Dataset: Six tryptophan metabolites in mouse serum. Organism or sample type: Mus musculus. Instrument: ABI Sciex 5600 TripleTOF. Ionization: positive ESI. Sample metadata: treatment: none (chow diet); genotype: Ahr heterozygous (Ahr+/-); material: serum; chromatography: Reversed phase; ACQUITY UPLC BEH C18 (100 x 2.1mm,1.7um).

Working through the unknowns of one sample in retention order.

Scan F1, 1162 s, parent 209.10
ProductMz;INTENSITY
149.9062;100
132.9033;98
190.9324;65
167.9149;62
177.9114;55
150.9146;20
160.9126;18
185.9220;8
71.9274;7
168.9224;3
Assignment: Reads as inorganic or metal-containing ion. (p = 0.80)

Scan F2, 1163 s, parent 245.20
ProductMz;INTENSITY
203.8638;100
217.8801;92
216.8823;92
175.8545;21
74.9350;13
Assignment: Reads as inorganic or metal-containing ion. A better scan would help confirm this. (p = 0.78)

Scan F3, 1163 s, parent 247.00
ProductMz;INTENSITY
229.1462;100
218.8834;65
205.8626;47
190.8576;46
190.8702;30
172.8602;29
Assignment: Reads as inorganic or metal-containing ion. A better scan would help confirm this. (p = 0.78)

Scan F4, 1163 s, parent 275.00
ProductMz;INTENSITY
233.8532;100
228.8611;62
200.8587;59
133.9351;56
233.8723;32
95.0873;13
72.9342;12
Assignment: Reads as inorganic or metal-containing ion. (p = 0.80)

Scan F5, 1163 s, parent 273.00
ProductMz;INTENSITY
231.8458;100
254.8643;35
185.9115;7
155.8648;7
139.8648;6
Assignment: Reads as inorganic or metal-containing ion. A better scan would help confirm this. (p = 0.78)

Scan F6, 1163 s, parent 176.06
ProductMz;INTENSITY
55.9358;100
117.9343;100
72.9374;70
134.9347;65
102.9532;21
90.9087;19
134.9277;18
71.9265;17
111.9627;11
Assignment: Reads as inorganic or metal-containing ion. (p = 0.80)

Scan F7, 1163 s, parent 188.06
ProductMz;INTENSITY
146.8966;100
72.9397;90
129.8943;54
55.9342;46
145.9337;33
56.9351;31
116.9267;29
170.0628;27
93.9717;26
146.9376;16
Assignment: Reads as inorganic or metal-containing ion. A better scan would help confirm this. (p = 0.78)

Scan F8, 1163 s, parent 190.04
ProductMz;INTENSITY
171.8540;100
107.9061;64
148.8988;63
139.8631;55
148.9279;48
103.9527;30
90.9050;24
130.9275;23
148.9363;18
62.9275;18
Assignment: Reads as inorganic or metal-containing ion. (p = 0.80)

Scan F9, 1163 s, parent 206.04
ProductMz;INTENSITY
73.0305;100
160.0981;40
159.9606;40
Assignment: Reads as inorganic or metal-containing ion. A better scan would help confirm this. (p = 0.78)

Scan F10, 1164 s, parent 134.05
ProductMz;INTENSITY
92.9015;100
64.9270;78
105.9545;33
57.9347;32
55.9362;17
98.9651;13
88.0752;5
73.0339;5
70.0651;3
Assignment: Reads as inorganic or metal-containing ion. (p = 0.80)

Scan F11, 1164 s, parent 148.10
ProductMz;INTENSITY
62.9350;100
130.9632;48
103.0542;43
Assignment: Reads as inorganic or metal-containing ion. A better scan would help confirm this. (p = 0.78)

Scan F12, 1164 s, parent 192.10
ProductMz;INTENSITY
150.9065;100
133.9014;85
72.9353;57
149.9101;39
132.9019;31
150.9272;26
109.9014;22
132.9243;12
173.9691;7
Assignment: Reads as inorganic or metal-containing ion. (p = 0.80)

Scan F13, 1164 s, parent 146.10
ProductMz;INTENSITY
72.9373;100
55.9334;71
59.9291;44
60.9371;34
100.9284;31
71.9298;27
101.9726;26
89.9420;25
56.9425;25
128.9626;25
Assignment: Reads as inorganic or metal-containing ion. (p = 0.80)

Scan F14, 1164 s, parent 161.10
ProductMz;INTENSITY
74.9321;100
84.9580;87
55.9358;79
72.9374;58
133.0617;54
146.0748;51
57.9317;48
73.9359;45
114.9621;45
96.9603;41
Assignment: Reads as inorganic or metal-containing ion. A better scan would help confirm this. (p = 0.78)

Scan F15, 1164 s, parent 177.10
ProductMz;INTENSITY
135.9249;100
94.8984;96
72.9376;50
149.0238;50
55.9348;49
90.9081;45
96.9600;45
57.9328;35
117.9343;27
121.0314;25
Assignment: Reads as inorganic or metal-containing ion. (p = 0.80)

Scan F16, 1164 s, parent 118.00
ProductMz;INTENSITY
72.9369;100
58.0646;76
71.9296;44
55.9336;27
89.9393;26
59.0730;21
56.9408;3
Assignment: Reads as inorganic or metal-containing ion. (p = 0.80)

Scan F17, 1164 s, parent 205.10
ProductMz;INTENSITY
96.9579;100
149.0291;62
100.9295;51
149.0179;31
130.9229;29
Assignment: Reads as inorganic or metal-containing ion. A better scan would help confirm this. (p = 0.78)

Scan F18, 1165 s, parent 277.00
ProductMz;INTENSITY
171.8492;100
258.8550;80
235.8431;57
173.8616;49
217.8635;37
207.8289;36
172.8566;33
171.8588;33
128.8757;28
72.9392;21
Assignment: Reads as inorganic or metal-containing ion. A better scan would help confirm this. (p = 0.78)

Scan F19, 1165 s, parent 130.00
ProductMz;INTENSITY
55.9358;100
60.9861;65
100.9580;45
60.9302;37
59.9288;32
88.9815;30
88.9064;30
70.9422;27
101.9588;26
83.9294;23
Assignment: Reads as inorganic or metal-containing ion. (p = 0.80)

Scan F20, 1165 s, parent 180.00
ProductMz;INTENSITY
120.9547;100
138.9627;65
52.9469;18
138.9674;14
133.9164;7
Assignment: Reads as inorganic or metal-containing ion. A better scan would help confirm this. (p = 0.78)

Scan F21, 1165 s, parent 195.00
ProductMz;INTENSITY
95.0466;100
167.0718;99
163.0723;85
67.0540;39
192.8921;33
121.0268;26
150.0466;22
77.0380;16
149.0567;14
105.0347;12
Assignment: Reads as inorganic or metal-containing ion. A better scan would help confirm this. (p = 0.78)

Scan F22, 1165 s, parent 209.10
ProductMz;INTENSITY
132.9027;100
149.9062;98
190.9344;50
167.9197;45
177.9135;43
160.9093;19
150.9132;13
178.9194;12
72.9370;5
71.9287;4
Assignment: Reads as inorganic or metal-containing ion. (p = 0.80)

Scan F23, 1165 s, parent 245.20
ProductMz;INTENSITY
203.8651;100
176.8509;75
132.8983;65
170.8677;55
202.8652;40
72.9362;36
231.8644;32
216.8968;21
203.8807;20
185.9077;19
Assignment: Reads as inorganic or metal-containing ion. A better scan would help confirm this. (p = 0.78)

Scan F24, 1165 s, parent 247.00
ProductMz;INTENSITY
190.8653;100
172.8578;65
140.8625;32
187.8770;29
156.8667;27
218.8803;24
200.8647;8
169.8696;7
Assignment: Reads as inorganic or metal-containing ion. A better scan would help confirm this. (p = 0.78)

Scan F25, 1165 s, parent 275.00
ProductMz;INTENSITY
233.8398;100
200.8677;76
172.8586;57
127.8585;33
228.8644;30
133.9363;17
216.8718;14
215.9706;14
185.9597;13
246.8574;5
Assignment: Reads as inorganic or metal-containing ion. (p = 0.80)

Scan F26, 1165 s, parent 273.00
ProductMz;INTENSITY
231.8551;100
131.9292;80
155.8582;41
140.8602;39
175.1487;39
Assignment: Reads as inorganic or metal-containing ion. (p = 0.80)

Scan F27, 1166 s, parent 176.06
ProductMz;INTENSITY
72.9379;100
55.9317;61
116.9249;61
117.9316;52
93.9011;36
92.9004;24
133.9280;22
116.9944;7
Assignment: Reads as inorganic or metal-containing ion. A better scan would help confirm this. (p = 0.78)

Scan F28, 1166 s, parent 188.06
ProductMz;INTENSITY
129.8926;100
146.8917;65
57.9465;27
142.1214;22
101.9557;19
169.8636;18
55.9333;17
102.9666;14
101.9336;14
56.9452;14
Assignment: Reads as inorganic or metal-containing ion. (p = 0.80)

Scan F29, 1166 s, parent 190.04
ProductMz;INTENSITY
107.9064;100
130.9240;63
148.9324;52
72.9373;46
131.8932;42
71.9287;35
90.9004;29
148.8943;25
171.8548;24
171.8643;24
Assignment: Reads as inorganic or metal-containing ion. (p = 0.80)

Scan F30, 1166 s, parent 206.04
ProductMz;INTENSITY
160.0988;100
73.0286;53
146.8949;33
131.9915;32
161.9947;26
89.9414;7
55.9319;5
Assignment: Reads as inorganic or metal-containing ion. A better scan would help confirm this. (p = 0.78)
